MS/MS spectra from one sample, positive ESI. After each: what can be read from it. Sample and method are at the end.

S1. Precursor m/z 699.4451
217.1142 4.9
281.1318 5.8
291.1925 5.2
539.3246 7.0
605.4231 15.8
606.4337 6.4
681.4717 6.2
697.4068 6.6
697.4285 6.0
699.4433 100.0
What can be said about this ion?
Formula: undetermined. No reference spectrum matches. tR 356 s.

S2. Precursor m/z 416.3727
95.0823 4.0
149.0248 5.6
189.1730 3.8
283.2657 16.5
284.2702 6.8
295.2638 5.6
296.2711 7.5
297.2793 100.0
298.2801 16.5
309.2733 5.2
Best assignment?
Ion formula probably C24H50NO4+. A better scan would help confirm this. (p = 0.82). tR 383 s.
Peak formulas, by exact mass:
- 297.2793 C19H37O2+

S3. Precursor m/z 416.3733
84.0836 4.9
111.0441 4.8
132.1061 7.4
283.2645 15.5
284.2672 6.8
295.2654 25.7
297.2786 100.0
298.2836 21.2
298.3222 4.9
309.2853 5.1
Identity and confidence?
Ion formula probably C24H50NO4+. A better scan would help confirm this. (p = 0.82). tR 384 s.
Peak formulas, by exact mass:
- 111.0441 C6H7O2+
- 283.2645 C18H35O2+
- 297.2786 C19H37O2+

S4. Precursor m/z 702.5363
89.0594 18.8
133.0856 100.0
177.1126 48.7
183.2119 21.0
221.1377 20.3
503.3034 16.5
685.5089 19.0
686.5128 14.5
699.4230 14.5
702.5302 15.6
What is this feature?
C35H76NO12+; most likely C35H72O12 as [M+NH4]+. No structure assigned. Class: Organooxygen compounds. (p = 0.75). tR 399 s.
Possible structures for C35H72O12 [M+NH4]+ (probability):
- CCCCCCCCCCCCCOCCOCCOCCOCCOCCOCCOCCOCCOCCOCCOCCO: 31%
- CC(C)CCCCCCCCCCOCCOCCOCCOCCOCCOCCOCCOCCOCCOCCOCCO: 11%
- not listed: 58%
Peak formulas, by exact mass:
- 89.0594 C4H9O2+
- 133.0856 C6H13O3+
- 177.1126 C8H17O4+
- 183.2119 C13H27+
- 221.1377 C10H21O5+
- 503.3034 C22H47O12+
- 685.5089 C35H73O12+
- 702.5302 C35H76NO12+ (precursor)

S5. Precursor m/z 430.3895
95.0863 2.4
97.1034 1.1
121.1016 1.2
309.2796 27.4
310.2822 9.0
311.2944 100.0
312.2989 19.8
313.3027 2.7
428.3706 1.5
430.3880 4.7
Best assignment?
[M]+ of C25H52NO4; a weak lead is bis(2-hydroxyethyl)-methyl-(2-octadecanoyloxyethyl)azanium, CCCCCCCCCCCCCCCCCC(=O)OCC[N+](C)(CCO)CCO or something close to it. A better scan would help confirm this. (p = 0.50). tR 400 s.
Possible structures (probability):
- bis(2-hydroxyethyl)-methyl-(2-octadecanoyloxyethyl)azanium, CCCCCCCCCCCCCCCCCC(=O)OCC[N+](C)(CCO)CCO as [M]+: 50%
- 2-(2-prop-2-enoxyethoxy)ethyl octadecanoate, C=CCOCCOCCOC(=O)CCCCCCCCCCCCCCCCC as [M+NH4]+: 3%
- 2-[2-[2-(methylamino)ethoxy]ethoxy]ethyl octadecanoate, CCCCCCCCCCCCCCCCCC(=O)OCCOCCOCCNC as [M+H]+: 3%
- not listed: 44%
Peak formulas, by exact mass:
- 311.2944 C20H39O2+
- 430.3880 C25H52NO4+ (precursor)

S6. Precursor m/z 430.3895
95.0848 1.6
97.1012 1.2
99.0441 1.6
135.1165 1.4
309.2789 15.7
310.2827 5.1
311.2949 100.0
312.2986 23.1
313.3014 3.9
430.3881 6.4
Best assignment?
[M]+ of C25H52NO4; a weak lead is bis(2-hydroxyethyl)-methyl-(2-octadecanoyloxyethyl)azanium, CCCCCCCCCCCCCCCCCC(=O)OCC[N+](C)(CCO)CCO or something close to it. A better scan would help confirm this. (p = 0.55). tR 405 s.
Possible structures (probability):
- bis(2-hydroxyethyl)-methyl-(2-octadecanoyloxyethyl)azanium, CCCCCCCCCCCCCCCCCC(=O)OCC[N+](C)(CCO)CCO as [M]+: 55%
- 2-(2-prop-2-enoxyethoxy)ethyl octadecanoate, C=CCOCCOCCOC(=O)CCCCCCCCCCCCCCCCC as [M+NH4]+: 3%
- 2-[2-[2-(methylamino)ethoxy]ethoxy]ethyl octadecanoate, CCCCCCCCCCCCCCCCCC(=O)OCCOCCOCCNC as [M+H]+: 3%
- not listed: 39%
Peak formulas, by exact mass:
- 311.2949 C20H39O2+
- 430.3881 C25H52NO4+ (precursor)

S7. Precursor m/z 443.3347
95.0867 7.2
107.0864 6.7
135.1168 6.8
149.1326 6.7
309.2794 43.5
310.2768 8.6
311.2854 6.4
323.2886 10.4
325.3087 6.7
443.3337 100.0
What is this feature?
Small ions: 149.1326 C11H17+, 135.1168 C10H15+, 107.0864 C8H11+. Formula: undetermined. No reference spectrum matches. tR 412 s.

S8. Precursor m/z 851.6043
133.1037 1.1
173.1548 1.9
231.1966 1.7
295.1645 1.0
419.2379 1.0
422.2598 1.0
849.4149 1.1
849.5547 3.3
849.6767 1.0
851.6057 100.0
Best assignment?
Ion formula C43H88NaO14+; adduct and structure open. Another ion of the same compound would help confirm this. tR 445 s.

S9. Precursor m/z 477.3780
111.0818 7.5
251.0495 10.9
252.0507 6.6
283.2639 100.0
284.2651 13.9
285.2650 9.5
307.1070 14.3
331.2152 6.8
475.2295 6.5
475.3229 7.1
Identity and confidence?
Ion formula probably C26H53O7+. (p = 0.59). tR 451 s.
Peak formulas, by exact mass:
- 283.2639 C18H35O2+

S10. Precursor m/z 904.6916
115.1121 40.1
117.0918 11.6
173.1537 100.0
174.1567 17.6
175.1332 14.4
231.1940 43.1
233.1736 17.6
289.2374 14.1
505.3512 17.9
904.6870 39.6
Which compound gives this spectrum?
Ion formula probably C46H98NO15+. Another ion of the same compound would help confirm this. (p = 0.59). tR 457 s.
Peak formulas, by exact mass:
- 115.1121 C7H15O+
- 117.0918 C6H13O2+
- 173.1537 C10H21O2+
- 175.1332 C9H19O3+
- 233.1736 C12H25O4+
- 289.2374 C16H33O4+
- 904.6870 C46H98NO15+ (precursor)

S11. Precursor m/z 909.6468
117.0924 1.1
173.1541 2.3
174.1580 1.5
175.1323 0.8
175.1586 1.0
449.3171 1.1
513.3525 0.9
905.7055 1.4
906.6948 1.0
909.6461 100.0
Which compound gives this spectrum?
Ion formula probably C46H94NaO15+. Another ion of the same compound would help confirm this. tR 458 s.

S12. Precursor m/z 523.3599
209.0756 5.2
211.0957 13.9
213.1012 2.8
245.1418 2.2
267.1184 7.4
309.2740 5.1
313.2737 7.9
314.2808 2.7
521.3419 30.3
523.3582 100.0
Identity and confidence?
Ion formula C28H52NaO7+; adduct and structure open. A better scan would help confirm this. tR 462 s.

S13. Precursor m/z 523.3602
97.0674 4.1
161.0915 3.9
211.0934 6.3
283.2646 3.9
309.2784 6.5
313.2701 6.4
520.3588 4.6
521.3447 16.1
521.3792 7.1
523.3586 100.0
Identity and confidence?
Ion formula probably C28H52NaO7+. A better scan would help confirm this. tR 465 s.

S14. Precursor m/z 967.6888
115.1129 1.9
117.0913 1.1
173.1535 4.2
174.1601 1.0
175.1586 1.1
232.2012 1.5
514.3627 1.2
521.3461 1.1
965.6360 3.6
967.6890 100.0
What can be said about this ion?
Small ions: 174.1601 C8H20N3O+, 117.0913 C6H13O2+. Formula: undetermined. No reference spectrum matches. tR 468 s.

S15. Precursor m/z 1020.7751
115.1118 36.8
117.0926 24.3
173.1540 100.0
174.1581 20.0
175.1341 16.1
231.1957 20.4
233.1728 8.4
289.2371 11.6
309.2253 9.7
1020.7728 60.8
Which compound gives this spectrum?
Ion formula probably C52H110NO17+. (p = 0.64). tR 481 s.
Possible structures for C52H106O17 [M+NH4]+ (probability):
- CCCCOCC(C)OCC(C)OCC(C)OCC(C)OCC(C)OCC(C)OCC(C)OCC(C)OCC(C)OCC(C)OCC(C)OCC(C)OCC(C)OCC(C)OCC(C)OCC(C)O: 48%
- not listed: 52%
Peak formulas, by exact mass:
- 115.1118 C7H15O+
- 173.1540 C10H21O2+
- 175.1341 C9H19O3+
- 231.1957 C13H27O3+
- 289.2371 C16H33O4+
- 309.2253 C15H33O6+
- 1020.7728 C52H110NO17+ (precursor)

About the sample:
Sample origin: Homo sapiens
Acquired on: maXis
Preparation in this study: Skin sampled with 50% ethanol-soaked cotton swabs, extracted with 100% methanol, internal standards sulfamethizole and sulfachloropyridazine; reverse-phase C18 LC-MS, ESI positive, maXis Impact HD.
Side: Left
Time: lab visit
Material: hand skin swab
Treatment: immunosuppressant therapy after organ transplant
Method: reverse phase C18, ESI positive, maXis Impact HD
Clinical group: transplant recipients, chronic illness
Extract: methanol 100%
Study: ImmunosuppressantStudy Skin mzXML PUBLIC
